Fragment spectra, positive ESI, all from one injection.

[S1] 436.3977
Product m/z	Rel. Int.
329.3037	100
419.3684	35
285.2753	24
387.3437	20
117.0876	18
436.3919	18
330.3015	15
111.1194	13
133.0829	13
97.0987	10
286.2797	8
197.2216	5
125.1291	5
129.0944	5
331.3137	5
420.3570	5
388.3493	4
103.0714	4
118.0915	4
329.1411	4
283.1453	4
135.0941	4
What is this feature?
C24H54NO5+; most likely C24H50O5 as [M+NH4]+. No structure assigned. Much of the strong signal is not assigned to this ion. Retention time: 2021 s.

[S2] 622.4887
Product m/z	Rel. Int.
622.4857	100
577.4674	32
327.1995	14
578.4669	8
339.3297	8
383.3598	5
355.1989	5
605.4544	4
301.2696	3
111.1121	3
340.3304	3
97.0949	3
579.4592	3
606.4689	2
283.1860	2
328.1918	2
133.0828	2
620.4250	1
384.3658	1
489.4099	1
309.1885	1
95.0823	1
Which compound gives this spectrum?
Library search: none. No confident formula. Precursor loses NH3 to 605.4544, CH3NO to 577.4674. Retention time: 2024 s.

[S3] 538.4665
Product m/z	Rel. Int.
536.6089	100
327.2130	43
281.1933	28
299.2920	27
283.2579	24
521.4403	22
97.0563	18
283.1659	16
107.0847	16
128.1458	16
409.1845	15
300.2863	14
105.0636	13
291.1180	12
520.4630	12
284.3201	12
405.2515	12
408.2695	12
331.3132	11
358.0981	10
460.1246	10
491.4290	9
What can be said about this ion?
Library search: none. No confident formula. Precursor loses NH3 to 521.4403. Small ions: 105.0636 C3H9N2O2+. Retention time: 2042 s.

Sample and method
Source: Bacteria (unidentified marine isolate)
MS platform: micrOTOF-Q II
Material: bacterial culture extract
Method: C18 reverse phase, ESI positive, micrOTOF-Q II
Insecticidal activity class: C
Medium: A1 liquid medium
Extract: ethyl acetate
Study: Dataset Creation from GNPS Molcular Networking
Keywords: Marine, Bacteria
